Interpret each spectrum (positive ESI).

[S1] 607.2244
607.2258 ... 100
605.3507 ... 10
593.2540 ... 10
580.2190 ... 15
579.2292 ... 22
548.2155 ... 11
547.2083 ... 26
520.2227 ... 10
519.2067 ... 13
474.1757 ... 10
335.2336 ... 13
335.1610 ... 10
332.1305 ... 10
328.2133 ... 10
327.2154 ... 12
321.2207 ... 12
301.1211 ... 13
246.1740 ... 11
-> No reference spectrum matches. No formula scored well. Neutral losses: HCN to 580.2190, CO to 579.2292, C2H4O2 to 547.2083. Observed at 678 s.

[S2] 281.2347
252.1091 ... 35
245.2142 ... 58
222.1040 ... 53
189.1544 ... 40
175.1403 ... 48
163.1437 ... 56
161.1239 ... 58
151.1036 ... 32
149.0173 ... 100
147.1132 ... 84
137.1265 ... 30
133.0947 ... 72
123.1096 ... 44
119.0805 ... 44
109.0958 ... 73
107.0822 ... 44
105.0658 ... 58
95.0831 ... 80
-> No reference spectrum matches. No formula scored well. Neutral losses: 2 H2O to 245.2142. Observed at 713 s.

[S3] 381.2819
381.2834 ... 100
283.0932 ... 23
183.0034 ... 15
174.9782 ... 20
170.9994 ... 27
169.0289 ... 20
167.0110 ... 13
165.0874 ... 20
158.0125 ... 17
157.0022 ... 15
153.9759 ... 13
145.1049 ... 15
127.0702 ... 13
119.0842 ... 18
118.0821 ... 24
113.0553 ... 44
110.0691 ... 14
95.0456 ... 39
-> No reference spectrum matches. No formula scored well. Observed at 738 s.

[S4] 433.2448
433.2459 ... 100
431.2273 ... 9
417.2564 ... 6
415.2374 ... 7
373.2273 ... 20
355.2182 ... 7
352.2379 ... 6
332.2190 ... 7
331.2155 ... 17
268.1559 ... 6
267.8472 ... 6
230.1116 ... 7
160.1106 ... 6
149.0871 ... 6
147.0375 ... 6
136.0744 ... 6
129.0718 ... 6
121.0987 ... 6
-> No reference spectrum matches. No formula scored well. Neutral losses: H2O to 415.2374, C2H4O2 to 373.2273. Observed at 547 s.

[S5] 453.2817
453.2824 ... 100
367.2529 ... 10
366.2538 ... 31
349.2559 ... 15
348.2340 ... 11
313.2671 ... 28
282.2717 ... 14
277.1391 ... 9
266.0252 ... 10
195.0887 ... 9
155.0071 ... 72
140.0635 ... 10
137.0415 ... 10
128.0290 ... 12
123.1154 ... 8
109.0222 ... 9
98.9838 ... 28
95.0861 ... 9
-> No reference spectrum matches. No formula scored well. Small ions: 95.0861 C7H11+. Observed at 559 s.

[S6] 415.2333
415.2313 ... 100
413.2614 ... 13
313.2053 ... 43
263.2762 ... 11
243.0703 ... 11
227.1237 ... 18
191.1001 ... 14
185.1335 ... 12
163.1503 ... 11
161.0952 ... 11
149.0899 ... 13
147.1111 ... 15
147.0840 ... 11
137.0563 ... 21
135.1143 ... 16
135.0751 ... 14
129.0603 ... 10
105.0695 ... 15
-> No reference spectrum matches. No formula scored well. Small ions: 147.1111 C6H15N2O2+. Observed at 574 s.

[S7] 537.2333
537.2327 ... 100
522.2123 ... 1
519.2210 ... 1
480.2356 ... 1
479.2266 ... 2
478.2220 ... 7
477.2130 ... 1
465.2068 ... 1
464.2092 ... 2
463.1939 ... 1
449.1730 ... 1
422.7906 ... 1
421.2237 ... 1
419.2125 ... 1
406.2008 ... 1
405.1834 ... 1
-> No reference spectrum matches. Candidate ion formulas, none certain: C28H33N4O7+ 0.21. Neutral losses: H2O to 519.2210, C2H4O2 to 477.2130. Observed at 632 s.

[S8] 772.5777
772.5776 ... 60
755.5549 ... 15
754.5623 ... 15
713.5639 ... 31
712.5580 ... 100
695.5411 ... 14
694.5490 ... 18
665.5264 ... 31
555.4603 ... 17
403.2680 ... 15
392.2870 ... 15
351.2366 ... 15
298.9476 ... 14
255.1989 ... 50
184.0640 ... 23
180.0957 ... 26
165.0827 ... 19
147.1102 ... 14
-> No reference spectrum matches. No formula scored well. Neutral losses: NH3 to 755.5549, H2O to 754.5623, C2H4O2 to 712.5580. Observed at 742 s.

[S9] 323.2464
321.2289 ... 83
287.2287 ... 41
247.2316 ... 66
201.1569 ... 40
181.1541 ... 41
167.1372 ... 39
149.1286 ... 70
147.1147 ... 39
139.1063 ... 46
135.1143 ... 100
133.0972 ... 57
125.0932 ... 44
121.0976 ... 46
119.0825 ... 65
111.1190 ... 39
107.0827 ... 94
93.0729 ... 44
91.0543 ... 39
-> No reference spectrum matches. No formula scored well. Observed at 638 s.

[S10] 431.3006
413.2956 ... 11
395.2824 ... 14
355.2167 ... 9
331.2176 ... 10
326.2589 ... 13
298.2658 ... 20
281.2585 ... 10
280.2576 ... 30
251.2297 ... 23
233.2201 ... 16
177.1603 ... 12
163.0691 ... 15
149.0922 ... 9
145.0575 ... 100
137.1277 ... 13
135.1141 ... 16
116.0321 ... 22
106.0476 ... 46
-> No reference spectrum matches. No formula scored well. Neutral losses: 2 H2O to 395.2824. Observed at 557 s.

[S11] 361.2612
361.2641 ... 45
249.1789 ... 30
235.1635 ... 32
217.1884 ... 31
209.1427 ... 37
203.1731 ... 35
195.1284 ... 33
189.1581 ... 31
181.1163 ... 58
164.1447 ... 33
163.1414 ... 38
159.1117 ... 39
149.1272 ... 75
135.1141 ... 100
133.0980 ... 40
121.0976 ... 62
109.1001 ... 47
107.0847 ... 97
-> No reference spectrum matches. No formula scored well. Small ions: 164.1447 C11H18N+, 149.1272 C6H17N2O2+. Observed at 615 s.

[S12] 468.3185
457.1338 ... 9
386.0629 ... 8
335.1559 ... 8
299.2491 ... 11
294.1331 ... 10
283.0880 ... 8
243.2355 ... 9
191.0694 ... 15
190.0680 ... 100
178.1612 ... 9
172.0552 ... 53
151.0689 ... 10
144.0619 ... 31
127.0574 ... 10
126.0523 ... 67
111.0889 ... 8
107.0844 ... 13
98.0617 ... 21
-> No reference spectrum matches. No formula scored well. Small ions: 98.0617 C5H8NO+. Observed at 541 s.

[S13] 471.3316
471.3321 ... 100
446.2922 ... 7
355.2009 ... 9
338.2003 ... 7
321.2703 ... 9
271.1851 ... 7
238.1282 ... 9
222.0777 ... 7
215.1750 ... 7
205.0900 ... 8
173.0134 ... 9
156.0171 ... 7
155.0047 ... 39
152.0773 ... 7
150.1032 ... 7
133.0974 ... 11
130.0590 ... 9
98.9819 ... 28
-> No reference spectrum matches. No formula scored well. Observed at 654 s.

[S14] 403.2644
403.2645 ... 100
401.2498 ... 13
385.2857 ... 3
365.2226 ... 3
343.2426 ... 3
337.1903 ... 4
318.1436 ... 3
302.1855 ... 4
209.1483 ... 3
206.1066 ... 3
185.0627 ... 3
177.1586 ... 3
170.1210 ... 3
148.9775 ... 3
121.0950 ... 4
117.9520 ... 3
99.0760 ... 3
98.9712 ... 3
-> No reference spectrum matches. No formula scored well. Neutral losses: C2H4O2 to 343.2426. Observed at 714 s.

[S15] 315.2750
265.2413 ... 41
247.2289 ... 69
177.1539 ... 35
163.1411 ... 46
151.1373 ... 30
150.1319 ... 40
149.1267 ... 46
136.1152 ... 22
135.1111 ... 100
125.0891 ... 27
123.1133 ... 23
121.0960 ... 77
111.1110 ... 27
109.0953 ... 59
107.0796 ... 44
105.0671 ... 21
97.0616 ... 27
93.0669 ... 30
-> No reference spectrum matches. No formula scored well. Small ions: 149.1267 C6H17N2O2+, 135.1111 C5H15N2O2+. Observed at 720 s.

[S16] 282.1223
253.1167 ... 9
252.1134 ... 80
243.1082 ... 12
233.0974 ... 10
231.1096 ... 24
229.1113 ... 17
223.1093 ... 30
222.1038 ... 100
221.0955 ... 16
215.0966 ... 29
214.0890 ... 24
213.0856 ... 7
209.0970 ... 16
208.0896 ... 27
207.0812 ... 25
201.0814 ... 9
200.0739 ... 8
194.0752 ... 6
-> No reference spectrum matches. No formula scored well. Neutral losses: CH2O to 252.1134, C2H4O2 to 222.1038. Observed at 692 s.

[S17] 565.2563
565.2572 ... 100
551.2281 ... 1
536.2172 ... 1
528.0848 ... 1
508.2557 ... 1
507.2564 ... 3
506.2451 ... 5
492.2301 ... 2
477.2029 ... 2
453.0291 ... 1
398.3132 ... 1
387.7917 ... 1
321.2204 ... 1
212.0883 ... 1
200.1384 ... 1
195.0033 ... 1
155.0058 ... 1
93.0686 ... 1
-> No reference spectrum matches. No formula scored well. Observed at 670 s.

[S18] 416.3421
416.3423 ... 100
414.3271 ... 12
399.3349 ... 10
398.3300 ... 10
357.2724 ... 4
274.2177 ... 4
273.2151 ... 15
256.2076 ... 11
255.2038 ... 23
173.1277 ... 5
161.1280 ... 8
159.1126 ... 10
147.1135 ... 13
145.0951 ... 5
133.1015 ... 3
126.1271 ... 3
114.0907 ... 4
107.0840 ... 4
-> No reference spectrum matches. No formula scored well. Neutral losses: H2O to 398.3300, C3H9N to 357.2724. Small ions: 126.1271 C8H16N+. Observed at 456 s.

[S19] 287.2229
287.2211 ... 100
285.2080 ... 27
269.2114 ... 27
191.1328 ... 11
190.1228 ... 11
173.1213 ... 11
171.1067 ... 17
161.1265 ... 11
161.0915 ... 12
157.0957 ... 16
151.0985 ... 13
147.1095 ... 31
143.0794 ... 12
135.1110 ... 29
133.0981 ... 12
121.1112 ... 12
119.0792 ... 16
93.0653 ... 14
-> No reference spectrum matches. No formula scored well. Neutral losses: H2O to 269.2114. Observed at 690 s.

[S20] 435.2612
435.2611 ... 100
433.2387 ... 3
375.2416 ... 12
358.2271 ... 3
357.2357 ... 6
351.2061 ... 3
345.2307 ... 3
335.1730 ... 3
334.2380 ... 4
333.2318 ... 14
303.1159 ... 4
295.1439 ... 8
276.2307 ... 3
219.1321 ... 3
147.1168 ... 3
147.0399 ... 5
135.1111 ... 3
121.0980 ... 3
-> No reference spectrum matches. Candidate ion formulas, none certain: C20H40N2O6P+ 0.22. Neutral losses: C2H4O2 to 375.2416. Small ions: 135.1111 C5H15N2O2+. Observed at 515 s.

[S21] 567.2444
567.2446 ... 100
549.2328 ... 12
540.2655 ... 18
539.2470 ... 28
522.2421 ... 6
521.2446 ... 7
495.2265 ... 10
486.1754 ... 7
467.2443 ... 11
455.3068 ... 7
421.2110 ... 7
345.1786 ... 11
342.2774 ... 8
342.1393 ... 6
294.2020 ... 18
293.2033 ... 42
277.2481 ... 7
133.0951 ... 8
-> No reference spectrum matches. No formula scored well. Neutral losses: H2O to 549.2328, CO to 539.2470. Observed at 573 s.

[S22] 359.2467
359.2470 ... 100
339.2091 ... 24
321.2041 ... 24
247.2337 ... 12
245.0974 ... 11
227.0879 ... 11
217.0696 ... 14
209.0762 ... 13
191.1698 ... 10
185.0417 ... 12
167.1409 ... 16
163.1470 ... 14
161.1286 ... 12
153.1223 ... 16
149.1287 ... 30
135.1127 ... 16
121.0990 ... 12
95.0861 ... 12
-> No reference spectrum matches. No formula scored well. Small ions: 95.0861 C7H11+. Observed at 627 s.

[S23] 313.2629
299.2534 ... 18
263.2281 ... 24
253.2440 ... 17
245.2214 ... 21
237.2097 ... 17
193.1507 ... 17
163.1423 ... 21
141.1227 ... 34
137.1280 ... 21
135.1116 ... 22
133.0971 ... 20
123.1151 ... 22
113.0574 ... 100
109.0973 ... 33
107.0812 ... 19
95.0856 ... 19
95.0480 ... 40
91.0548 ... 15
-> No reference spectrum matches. No formula scored well. Neutral losses: C2H4O2 to 253.2440. Observed at 658 s.

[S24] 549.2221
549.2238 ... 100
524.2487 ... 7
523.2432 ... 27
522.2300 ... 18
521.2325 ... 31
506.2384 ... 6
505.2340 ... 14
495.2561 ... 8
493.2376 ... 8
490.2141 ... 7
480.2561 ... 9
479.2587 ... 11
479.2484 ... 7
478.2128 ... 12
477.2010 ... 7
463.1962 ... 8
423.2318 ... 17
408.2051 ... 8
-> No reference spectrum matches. No formula scored well. Neutral losses: CO2 to 505.2340, C2H8NO4P to 408.2051. Observed at 694 s.

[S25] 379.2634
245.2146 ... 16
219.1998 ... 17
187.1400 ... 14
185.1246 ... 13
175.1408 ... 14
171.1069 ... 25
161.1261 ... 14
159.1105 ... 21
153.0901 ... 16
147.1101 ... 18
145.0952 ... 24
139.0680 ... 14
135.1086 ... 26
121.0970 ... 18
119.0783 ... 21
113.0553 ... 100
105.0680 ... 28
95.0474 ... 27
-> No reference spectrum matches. No formula scored well. Observed at 700 s.

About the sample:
Species: Homo sapiens
Acquired on: maXis
Study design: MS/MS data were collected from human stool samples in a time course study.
Sample: method: maXis instrument, MS/MS; material: stool
Project: Human Stool Study from Human Stool
